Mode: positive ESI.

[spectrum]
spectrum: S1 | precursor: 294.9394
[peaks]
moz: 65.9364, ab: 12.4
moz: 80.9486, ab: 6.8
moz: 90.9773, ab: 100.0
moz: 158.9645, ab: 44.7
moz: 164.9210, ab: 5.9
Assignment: Likely inorganic or metal-containing ion. Observed at 4.7 min. CE 27.5.

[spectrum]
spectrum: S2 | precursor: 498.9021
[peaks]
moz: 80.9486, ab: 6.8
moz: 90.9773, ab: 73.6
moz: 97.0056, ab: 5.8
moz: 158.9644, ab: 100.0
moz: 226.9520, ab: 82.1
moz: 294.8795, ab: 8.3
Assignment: Reads as salt cluster ion (C7H3O10F6Na6+). Observed at 4.7 min. CE 27.5.

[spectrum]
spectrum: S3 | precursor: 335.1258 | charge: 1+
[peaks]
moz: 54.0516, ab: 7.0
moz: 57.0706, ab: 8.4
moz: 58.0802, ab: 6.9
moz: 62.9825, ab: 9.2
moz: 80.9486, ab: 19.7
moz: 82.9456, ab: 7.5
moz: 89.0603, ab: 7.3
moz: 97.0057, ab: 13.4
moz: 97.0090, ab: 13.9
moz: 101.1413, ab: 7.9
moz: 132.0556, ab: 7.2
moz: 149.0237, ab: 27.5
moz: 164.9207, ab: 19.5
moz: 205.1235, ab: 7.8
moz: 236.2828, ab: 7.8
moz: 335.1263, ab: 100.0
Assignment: Ion formula C19H20NaO4+; adduct and structure open. Another ion of the same compound would help confirm this. Observed at 4.8 min. CE 27.5.

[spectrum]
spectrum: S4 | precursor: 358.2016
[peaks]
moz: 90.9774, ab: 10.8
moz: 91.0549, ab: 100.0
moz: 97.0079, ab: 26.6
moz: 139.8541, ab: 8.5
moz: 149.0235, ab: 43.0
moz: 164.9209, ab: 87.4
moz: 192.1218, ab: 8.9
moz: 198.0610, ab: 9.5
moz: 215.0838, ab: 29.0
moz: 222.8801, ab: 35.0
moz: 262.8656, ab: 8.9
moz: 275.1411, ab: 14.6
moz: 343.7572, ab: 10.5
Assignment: Ion formula probably C21H28NO4+. This spectrum alone may not be enough to confirm it. Some main peaks are unassigned, so the spectrum may be mixed. Observed at 4.7 min. CE 27.5.

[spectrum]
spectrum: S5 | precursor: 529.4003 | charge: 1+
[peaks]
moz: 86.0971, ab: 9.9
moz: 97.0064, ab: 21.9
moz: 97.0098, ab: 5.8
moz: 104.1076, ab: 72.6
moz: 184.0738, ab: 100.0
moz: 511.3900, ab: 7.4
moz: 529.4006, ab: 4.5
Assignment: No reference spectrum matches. Tentative formulas, best first: C32H53N2O4+ (54% of fragment height). If C32H53N2O4+: peaks explained: 511.3900 C32H51N2O3+, 104.1076 C5H14NO+, 86.0971 C5H12N+. Observed at 4.7 min. CE 27.5.

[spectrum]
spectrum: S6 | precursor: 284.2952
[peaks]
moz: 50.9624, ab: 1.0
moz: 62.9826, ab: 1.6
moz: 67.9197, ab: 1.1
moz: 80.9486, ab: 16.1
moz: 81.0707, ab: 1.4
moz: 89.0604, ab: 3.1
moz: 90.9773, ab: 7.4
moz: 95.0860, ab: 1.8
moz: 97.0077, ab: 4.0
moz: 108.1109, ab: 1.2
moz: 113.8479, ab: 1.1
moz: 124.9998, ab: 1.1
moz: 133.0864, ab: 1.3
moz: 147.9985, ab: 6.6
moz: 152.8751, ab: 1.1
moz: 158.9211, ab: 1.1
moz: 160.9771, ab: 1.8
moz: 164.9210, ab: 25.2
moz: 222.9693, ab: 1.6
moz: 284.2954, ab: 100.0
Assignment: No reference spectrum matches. No confident formula. The spectrum may be mixed. Observed at 4.7 min. CE 27.5.

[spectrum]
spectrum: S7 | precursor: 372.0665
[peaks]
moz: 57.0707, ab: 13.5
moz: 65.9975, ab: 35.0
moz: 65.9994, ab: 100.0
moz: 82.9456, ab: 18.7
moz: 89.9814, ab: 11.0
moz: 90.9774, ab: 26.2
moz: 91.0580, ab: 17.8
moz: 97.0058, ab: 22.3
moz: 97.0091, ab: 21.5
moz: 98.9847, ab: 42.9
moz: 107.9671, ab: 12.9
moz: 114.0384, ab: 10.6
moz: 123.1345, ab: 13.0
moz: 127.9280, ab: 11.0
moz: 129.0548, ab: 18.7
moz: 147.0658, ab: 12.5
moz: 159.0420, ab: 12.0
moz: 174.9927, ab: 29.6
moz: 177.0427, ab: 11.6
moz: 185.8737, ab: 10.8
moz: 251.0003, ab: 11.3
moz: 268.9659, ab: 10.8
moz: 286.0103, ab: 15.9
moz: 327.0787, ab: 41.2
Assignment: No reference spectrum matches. No confident formula. Small ions: 147.0658 C6H11O4+, 129.0548 C6H9O3+. The spectrum may be mixed. Observed at 4.7 min. CE 27.5.

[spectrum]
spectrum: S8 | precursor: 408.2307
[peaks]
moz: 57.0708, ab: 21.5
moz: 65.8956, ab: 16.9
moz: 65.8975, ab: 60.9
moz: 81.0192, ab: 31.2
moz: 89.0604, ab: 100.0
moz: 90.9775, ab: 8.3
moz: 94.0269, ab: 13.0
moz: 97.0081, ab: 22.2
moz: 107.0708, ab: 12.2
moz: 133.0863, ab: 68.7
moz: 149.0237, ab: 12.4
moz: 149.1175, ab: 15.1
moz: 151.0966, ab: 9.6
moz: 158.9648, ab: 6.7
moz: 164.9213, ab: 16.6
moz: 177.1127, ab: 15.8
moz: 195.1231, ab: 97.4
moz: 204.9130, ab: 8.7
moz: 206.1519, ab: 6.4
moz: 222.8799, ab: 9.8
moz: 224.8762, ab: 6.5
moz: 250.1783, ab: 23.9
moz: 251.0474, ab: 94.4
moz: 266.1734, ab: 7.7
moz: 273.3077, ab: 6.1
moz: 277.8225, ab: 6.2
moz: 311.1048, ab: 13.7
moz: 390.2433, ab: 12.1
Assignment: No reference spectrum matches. No confident formula. Small ions: 151.0966 C6H15O4+, 149.1175 C7H17O3+, 133.0863 C6H13O3+, 107.0708 C4H11O3+, 89.0604 C4H9O2+. Commonly read as 133.0863 (polyethylene glycol unit), 89.0604 (polyethylene glycol unit), though other structures fit. The spectrum may be mixed. Observed at 4.8 min. CE 27.5.

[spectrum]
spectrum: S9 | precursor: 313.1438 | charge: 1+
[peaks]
moz: 91.0549, ab: 100.0, ion: C7H7+
moz: 149.0237, ab: 29.8, ion: C8H5O3+
moz: 159.0209, ab: 8.6
moz: 191.0707, ab: 4.1, ion: C11H11O3+
moz: 209.0813, ab: 6.3, ion: C11H13O4+
moz: 215.0838, ab: 7.3
Assignment: [M+H]+ of C19H20O4; probably Benzyl butyl phthalate, CCCCOC(=O)c1ccccc1C(=O)OCc1ccccc1 or a near isomer. Class: Benzene and substituted derivatives. Observed at 4.7 min. CE 27.5.
Candidates for C19H20O4 [M+H]+, with the chance of each: Benzyl butyl phthalate, CCCCOC(=O)c1ccccc1C(=O)OCc1ccccc1 (0.83); other (0.17)

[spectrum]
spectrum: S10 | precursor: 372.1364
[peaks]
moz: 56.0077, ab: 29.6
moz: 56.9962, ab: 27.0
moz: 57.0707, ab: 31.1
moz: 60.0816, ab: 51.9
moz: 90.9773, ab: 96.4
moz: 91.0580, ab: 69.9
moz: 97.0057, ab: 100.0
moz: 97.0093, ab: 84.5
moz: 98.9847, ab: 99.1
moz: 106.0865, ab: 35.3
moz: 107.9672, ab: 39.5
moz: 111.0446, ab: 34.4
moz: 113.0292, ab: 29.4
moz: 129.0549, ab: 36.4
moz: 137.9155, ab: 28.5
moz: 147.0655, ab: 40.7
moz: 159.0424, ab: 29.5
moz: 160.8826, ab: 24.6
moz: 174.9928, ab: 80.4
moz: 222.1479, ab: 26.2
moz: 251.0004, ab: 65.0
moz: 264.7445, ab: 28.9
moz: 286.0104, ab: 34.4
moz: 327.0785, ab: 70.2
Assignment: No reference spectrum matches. No confident formula. Precursor loses C2H7N to 327.0785. Small ions: 147.0655 C6H11O4+, 129.0549 C6H9O3+, 111.0446 C6H7O2+, 106.0865 C4H12NO2+. The spectrum may be mixed. Observed at 4.8 min. CE 27.5.

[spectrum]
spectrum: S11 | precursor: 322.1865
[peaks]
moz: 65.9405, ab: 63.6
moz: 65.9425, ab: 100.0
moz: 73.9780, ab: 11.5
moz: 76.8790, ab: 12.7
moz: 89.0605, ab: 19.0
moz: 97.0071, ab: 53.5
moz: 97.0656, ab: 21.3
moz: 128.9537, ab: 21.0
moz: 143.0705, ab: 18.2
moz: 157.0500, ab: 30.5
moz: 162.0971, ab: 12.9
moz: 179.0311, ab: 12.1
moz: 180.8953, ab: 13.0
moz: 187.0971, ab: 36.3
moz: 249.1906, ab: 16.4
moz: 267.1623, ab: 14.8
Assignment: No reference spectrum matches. No confident formula. Small ions: 143.0705 C7H11O3+. Observed at 4.7 min. CE 27.5.

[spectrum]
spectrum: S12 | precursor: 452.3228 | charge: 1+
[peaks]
moz: 57.0707, ab: 8.9, ion: C4H9+
moz: 73.0656, ab: 4.7, ion: C4H9O+
moz: 89.0604, ab: 100.0, ion: C4H9O2+
moz: 97.0067, ab: 7.3
moz: 101.0967, ab: 5.7, ion: C6H13O+
moz: 107.0709, ab: 12.2, ion: C4H11O3+
moz: 111.0446, ab: 7.2, ion: C6H7O2+
moz: 133.0863, ab: 67.2, ion: C6H13O3+
moz: 145.1227, ab: 50.7, ion: C8H17O2+
moz: 149.0237, ab: 11.1, ion: C8H5O3+
moz: 149.1174, ab: 16.9, ion: C7H17O3+
moz: 151.0969, ab: 9.4, ion: C6H15O4+
moz: 155.0706, ab: 56.5, ion: C8H11O3+
moz: 157.0864, ab: 14.9, ion: C8H13O3+
moz: 163.1333, ab: 58.3, ion: C8H19O3+
moz: 164.9210, ab: 4.4
moz: 173.0814, ab: 8.2, ion: C8H13O4+
moz: 177.1127, ab: 12.1, ion: C8H17O4+
moz: 180.8949, ab: 5.0
moz: 217.1073, ab: 20.5, ion: C10H17O5+
moz: 239.1495, ab: 42.8, ion: C10H23O6+
moz: 255.1597, ab: 13.8
moz: 261.1341, ab: 7.3
moz: 317.1962, ab: 17.8
Assignment: [M+NH4]+ of C22H42O8, probably Bis[2-(2-butoxyethoxy)ethyl] hexandioate, CCCCOCCOCCOC(=O)CCCCC(=O)OCCOCCOCCCC. Observed at 4.7 min. CE 27.5.
Candidates for C22H42O8 [M+NH4]+, with the chance of each: Bis[2-(2-butoxyethoxy)ethyl] hexandioate, CCCCOCCOCCOC(=O)CCCCC(=O)OCCOCCOCCCC (0.72); other (0.28)

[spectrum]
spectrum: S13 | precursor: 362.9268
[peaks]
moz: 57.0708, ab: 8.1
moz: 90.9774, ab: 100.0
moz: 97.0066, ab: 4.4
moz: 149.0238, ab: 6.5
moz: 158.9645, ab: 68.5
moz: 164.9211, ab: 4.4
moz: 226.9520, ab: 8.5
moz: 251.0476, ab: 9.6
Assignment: Reads as salt cluster ion (C5H5O10Na6+). Observed at 4.7 min. CE 27.5.

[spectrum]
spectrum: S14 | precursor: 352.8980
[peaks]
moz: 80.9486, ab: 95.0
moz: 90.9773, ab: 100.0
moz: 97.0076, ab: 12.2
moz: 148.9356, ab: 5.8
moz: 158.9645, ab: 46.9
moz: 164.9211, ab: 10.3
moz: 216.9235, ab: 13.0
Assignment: Likely inorganic or metal-containing ion. Observed at 4.8 min. CE 27.5.

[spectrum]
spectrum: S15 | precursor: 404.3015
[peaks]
moz: 58.9547, ab: 4.5
moz: 71.0864, ab: 29.3, ion: C5H11+
moz: 80.8891, ab: 4.4
moz: 80.9486, ab: 20.1
moz: 82.9455, ab: 5.1
moz: 90.9772, ab: 7.7
moz: 97.0062, ab: 16.1
moz: 99.0811, ab: 57.4, ion: C6H11O+
moz: 117.0915, ab: 17.4, ion: C6H13O2+
moz: 129.8308, ab: 4.1
moz: 164.9209, ab: 22.4
moz: 177.1029, ab: 5.2
moz: 198.9875, ab: 4.4
moz: 254.7307, ab: 5.0
moz: 271.1911, ab: 100.0, ion: C15H27O4+
moz: 284.8700, ab: 6.2
moz: 290.9264, ab: 5.2
moz: 333.6837, ab: 4.0
moz: 388.1313, ab: 6.4
moz: 389.1221, ab: 5.2
Assignment: [M+NH4]+ of C21H38O6; best candidate, uncertain: Tricaproin (C6:0), CCCCCC(=O)OCC(COC(=O)CCCCC)OC(=O)CCCCC. Class: Glycerolipids. Another ion of the same compound would help confirm this. Observed at 4.7 min. CE 27.5.

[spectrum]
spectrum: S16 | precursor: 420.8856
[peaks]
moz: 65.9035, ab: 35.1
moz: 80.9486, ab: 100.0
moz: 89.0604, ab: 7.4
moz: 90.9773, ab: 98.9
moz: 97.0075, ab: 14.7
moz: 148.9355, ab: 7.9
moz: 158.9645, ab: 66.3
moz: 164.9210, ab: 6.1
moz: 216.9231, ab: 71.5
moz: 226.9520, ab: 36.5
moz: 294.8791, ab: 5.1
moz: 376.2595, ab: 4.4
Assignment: Likely inorganic or metal-containing ion. Observed at 4.7 min. CE 27.5.

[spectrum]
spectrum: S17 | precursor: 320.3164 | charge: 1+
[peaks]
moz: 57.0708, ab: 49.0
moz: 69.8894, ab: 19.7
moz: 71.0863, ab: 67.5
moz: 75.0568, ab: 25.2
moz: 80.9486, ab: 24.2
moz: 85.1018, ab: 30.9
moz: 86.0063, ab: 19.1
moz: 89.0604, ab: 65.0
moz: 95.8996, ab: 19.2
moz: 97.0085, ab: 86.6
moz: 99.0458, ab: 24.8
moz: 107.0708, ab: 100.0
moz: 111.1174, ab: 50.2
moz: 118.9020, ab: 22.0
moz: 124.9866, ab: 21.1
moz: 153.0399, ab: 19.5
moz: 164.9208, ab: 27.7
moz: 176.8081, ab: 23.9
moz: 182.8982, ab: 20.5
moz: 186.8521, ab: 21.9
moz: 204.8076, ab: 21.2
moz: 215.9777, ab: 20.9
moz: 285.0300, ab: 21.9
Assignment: Ion formula probably C18H42NO3+. Some main peaks are unassigned, so the spectrum may be mixed. Observed at 4.6 min. CE 27.5.

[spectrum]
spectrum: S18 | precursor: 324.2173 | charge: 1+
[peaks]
moz: 57.0708, ab: 14.6, ion: C4H9+
moz: 59.0501, ab: 8.4, ion: C3H7O+
moz: 89.0603, ab: 13.8
moz: 97.0066, ab: 22.6
moz: 115.1127, ab: 8.6, ion: C7H15O+
moz: 122.0627, ab: 7.1
moz: 137.8474, ab: 7.4
moz: 149.0236, ab: 100.0, ion: C8H5O3+
moz: 180.8947, ab: 8.3
moz: 183.7841, ab: 6.7
moz: 191.0705, ab: 7.3
moz: 209.0819, ab: 18.0, ion: C11H13O4+
moz: 249.8428, ab: 6.9
Assignment: Likely formula C18H26O4 ([M+NH4]+, ion C18H30NO4+). Observed at 4.7 min. CE 27.5.
Candidates for C18H26O4 [M+NH4]+, with the chance of each: 2-O-heptyl 1-O-propyl benzene-1,2-dicarboxylate, CCCCCCCOC(=O)c1ccccc1C(=O)OCCC (0.16); CCCOC(=O)c1ccccc1C(=O)OC(C(C)C)C(C)C (0.06); 4-O-heptyl 1-O-propyl benzene-1,4-dicarboxylate, CCCCCCCOC(=O)c1ccc(C(=O)OCCC)cc1 (0.05); 3-O-heptyl 1-O-propyl benzene-1,3-dicarboxylate, CCCCCCCOC(=O)c1cccc(C(=O)OCCC)c1 (0.03); other (0.70)

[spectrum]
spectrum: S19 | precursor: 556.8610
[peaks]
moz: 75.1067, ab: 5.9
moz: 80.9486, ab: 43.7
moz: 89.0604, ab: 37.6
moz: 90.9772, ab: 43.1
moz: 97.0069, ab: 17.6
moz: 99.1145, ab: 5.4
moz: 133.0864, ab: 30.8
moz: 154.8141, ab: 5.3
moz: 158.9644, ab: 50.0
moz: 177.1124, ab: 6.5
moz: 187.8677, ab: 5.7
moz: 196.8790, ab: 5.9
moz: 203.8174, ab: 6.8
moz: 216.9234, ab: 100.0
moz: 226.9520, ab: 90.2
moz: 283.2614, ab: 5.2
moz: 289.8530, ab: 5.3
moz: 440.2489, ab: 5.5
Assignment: Likely inorganic or metal-containing ion. Observed at 4.8 min. CE 27.5.

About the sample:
Source: Homo sapiens
MS platform: Thermo Q Exactive Orbitrap
Material: Adipocyte spheroids
Strain: TERT-hWA
Treatment: adipogenic differentiation cocktail
Time: day 19
Method: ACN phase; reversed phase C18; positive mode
Extract: ACN phase
Project: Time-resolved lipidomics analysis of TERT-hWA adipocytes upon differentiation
